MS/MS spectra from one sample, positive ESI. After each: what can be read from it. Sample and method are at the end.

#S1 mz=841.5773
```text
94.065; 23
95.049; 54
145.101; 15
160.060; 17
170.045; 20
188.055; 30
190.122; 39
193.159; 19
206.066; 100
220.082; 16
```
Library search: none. No confident formula. By mass alone: 145.101 C11H13+, 95.049 C6H7O+, 94.065 C6H8N+. Retention 1275 s.

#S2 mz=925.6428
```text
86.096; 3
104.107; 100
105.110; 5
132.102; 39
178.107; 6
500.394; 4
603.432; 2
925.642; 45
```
The ion is C46H94NaO16+. This ion alone may not settle the call. Some main peaks are unassigned, so the spectrum may be mixed. Retention 1286 s.

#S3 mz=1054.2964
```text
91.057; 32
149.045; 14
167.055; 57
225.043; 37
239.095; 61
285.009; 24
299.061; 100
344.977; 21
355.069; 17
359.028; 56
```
Likely siloxane background ion. (p = 0.95). Retention 1310 s.

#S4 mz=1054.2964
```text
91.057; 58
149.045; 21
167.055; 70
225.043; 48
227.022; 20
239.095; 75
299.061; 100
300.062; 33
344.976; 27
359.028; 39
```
Likely siloxane background ion. (p = 0.95). Retention 1313 s.

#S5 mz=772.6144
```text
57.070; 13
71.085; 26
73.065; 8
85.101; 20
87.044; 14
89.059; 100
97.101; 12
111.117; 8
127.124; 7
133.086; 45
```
[M+NH4]+ of C40H82O12; a weak lead is CCCCCCCCCCCCCCCCCCOCCOCCOCCOCCOCCOCCOCCOCCOCCOCCOCCO or something close to it. (p = 0.56). Retention 1338 s.
Candidates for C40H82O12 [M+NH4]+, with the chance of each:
- CCCCCCCCCCCCCCCCCCOCCOCCOCCOCCOCCOCCOCCOCCOCCOCCOCCO: 0.56
- not listed: 0.44
Peaks:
- 57.070 C4H9+
- 71.085 C5H11+
- 73.065 C4H9O+
- 85.101 C6H13+
- 87.044 C4H7O2+
- 89.059 C4H9O2+
- 97.101 C7H13+
- 111.117 C8H15+
- 133.086 C6H13O3+

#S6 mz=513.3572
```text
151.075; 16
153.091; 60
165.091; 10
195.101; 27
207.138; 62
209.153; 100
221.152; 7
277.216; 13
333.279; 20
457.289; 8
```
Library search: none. Tentative formulas, best first: C32H49O5+ 0.85. If C32H49O5+: main product ions: 333.279 C22H37O2+, 277.216 C18H29O2+, 221.152 C14H21O2+, 209.153 C13H21O2+, 207.138 C13H19O2+, 195.101 C11H15O3+, 165.091 C10H13O2+, 153.091 C9H13O2+, 151.075 C9H11O2+. Retention 1346 s.

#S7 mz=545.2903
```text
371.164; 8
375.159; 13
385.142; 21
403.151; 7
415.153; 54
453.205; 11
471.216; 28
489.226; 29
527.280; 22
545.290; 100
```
Ion formula probably C34H41O6+. (p = 0.64). Retention 1347 s.
Peaks:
- 371.164 C25H23O3+
- 375.159 C24H23O4+
- 385.142 C25H21O4+
- 415.153 C26H23O5+
- 471.216 C30H31O5+ loss of C4H10O
- 489.226 C30H33O6+ loss of C4H8
- 527.280 C34H39O5+ loss of H2O
- 545.290 C34H41O6+ precursor

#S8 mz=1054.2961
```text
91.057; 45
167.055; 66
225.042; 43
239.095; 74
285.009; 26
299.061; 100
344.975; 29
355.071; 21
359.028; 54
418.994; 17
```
Likely siloxane background ion. (p = 0.95). Retention 1349 s.

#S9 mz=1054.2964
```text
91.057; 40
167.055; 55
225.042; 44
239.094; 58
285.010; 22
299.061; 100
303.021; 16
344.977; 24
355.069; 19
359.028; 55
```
Likely siloxane background ion. (p = 0.95). Retention 1350 s.

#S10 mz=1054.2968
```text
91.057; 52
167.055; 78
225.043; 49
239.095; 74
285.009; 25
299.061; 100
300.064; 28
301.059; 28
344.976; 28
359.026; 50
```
Likely siloxane background ion. (p = 0.95). Retention 1351 s.

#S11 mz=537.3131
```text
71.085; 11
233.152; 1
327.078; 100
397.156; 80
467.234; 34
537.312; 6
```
Likely formula C33H45O4P ([M+H]+, ion C33H46O4P+). Class: Organic phosphoric acids and derivatives. (p = 0.78). Retention 1360 s.
Candidates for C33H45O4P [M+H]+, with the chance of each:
- tris[4-(2-methylbutan-2-yl)phenyl] phosphate, CCC(C)(C)c1ccc(OP(=O)(Oc2ccc(C(C)(C)CC)cc2)Oc2ccc(C(C)(C)CC)cc2)cc1: 0.49
- tris[2-(2-methylbutan-2-yl)phenyl] phosphate, CCC(C)(C)c1ccccc1OP(=O)(Oc1ccccc1C(C)(C)CC)Oc1ccccc1C(C)(C)CC: 0.03
- tris(4-pentan-3-ylphenyl) phosphate, CCC(CC)c1ccc(OP(=O)(Oc2ccc(C(CC)CC)cc2)Oc2ccc(C(CC)CC)cc2)cc1: 0.03
- not listed: 0.45
Peaks:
- 71.085 C5H11+
- 327.078 C18H16O4P+
- 397.156 C23H26O4P+
- 467.234 C28H36O4P+ loss of C5H10
- 537.312 C33H46O4P+ precursor

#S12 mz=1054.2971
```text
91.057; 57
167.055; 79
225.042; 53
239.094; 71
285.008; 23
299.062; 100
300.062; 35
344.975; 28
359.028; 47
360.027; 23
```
Likely siloxane background ion. (p = 0.95). Retention 1361 s.

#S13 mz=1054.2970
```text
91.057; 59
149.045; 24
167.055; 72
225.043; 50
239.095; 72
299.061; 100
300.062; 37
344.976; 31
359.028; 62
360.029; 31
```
Likely siloxane background ion. (p = 0.95). Retention 1362 s.

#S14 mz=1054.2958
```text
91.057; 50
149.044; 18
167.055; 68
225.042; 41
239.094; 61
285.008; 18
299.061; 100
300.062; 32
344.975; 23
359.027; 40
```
Likely siloxane background ion. (p = 0.95). Retention 1369 s.

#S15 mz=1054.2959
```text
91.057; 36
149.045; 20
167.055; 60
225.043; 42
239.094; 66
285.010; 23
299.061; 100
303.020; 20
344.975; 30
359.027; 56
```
Likely siloxane background ion. (p = 0.95). Retention 1372 s.

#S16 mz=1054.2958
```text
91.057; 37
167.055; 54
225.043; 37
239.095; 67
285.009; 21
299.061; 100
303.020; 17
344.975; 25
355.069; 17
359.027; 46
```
Likely siloxane background ion. (p = 0.95). Retention 1373 s.

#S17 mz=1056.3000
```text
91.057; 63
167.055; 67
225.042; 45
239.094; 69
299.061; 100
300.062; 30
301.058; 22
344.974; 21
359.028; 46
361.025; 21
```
Likely siloxane background ion. (p = 0.95). Retention 1378 s.

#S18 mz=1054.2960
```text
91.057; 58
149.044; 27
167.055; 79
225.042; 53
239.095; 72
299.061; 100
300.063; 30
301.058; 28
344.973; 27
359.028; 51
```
Likely siloxane background ion. (p = 0.95). Retention 1379 s.

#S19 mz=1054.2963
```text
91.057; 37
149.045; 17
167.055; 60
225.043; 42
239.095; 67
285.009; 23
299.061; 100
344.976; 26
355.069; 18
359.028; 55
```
Likely siloxane background ion. (p = 0.95). Retention 1383 s.

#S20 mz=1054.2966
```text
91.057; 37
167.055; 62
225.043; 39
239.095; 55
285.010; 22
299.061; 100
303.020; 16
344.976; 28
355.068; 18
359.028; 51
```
Likely siloxane background ion. (p = 0.95). Retention 1384 s.

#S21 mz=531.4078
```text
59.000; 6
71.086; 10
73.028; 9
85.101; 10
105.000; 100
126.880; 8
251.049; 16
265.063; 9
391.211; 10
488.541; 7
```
Ion formula probably C30H59O5S+. (p = 0.82). Retention 1389 s.
Candidates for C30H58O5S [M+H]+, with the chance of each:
- Didodecyl 3,3'-sulphinylbispropionate, CCCCCCCCCCCCOC(=O)CC[S+]([O-])CCC(=O)OCCCCCCCCCCCC: 0.46
- dibutyl 2-(1-hexadecoxyethylsulfanyl)butanedioate, CCCCCCCCCCCCCCCCOC(C)SC(CC(=O)OCCCC)C(=O)OCCCC: 0.05
- not listed: 0.49
Peaks:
- 71.086 C5H11+
- 73.028 C3H5O2+
- 85.101 C6H13+
- 105.000 C3H5O2S+

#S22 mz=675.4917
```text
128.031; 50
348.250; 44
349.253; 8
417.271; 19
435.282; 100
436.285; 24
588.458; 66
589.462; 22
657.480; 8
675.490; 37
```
[M+Na]+ of C37H68N2O7; a weak lead is CC(C)CCCCCCCC=CCCC(=O)OC(CCCCCCCCCCCC(C)C)CC(=O)NCC(=O)NC(CO)C(=O)O or something close to it. Class: Carboxylic acids and derivatives. (p = 0.52). Retention 1390 s.
Candidates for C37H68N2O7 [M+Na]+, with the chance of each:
- CC(C)CCCCCCCC=CCCC(=O)OC(CCCCCCCCCCCC(C)C)CC(=O)NCC(=O)NC(CO)C(=O)O: 0.41
- CCCCCC=CCCCCCCCC(=O)OC(CCCCCCCC)CCCCCCCC(=O)NCC(=O)NC(CO)C(=O)O: 0.10
- CCCCCC=CCCCCCCCC(=O)OC(CCCCCCC)CCCCCCCCC(=O)NCC(=O)NC(CO)C(=O)O (in silico): 0.04
- not listed: 0.45
Peaks:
- 128.031 C3H7NNaO3+
- 348.250 C19H35NNaO3+
- 417.271 C22H38N2NaO4+
- 435.282 C22H40N2NaO5+
- 657.480 C37H66N2NaO6+ loss of H2O
- 675.490 C37H68N2NaO7+ precursor

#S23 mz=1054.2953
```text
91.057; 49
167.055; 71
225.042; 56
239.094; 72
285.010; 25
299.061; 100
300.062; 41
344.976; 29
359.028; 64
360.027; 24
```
Likely siloxane background ion. (p = 0.95). Retention 1392 s.

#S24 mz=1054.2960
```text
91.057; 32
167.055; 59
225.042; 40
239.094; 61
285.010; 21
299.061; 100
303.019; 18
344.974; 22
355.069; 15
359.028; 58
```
Likely siloxane background ion. (p = 0.95). Retention 1394 s.

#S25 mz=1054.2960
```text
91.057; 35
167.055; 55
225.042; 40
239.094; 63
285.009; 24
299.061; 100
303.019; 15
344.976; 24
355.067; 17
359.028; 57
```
Likely siloxane background ion. (p = 0.95). Retention 1401 s.

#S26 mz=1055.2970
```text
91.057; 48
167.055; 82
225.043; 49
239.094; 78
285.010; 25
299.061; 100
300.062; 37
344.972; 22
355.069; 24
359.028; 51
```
Likely siloxane background ion. (p = 0.95). Retention 1402 s.

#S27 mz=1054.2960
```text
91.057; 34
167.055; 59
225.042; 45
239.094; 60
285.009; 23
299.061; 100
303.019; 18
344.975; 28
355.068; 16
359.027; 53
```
Likely siloxane background ion. (p = 0.95). Retention 1404 s.

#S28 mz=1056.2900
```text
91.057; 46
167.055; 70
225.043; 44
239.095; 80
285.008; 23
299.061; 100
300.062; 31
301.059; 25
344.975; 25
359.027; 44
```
Likely siloxane background ion. (p = 0.95). Retention 1405 s.

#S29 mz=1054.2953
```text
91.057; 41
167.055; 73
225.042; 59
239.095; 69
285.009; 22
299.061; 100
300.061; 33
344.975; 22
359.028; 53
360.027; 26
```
Likely siloxane background ion. (p = 0.95). Retention 1411 s.

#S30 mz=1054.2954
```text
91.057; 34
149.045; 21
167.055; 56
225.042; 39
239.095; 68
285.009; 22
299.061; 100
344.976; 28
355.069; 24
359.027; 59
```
Likely siloxane background ion. (p = 0.95). Retention 1416 s.

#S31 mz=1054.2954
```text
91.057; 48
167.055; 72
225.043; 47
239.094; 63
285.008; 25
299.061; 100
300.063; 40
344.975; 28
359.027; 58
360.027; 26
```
Likely siloxane background ion. (p = 0.95). Retention 1424 s.

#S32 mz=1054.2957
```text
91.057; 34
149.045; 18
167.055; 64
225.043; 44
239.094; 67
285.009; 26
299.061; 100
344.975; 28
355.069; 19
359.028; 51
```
Likely siloxane background ion. (p = 0.95). Retention 1425 s.

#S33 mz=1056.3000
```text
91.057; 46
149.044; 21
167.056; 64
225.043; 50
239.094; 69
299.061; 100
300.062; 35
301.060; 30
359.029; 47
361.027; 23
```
Likely siloxane background ion. (p = 0.95). Retention 1426 s.

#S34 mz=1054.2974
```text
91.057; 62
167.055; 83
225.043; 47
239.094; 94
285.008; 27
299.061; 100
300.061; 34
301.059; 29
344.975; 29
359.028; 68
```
Likely siloxane background ion. (p = 0.95). Retention 1428 s.

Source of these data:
Sample origin: Ostreopsis
Mass spectrometer: LTQ Orbitrap Elite
Material: culture supernatant
Extract: PPL solid phase extraction at pH 8
Method: high m/z range
Data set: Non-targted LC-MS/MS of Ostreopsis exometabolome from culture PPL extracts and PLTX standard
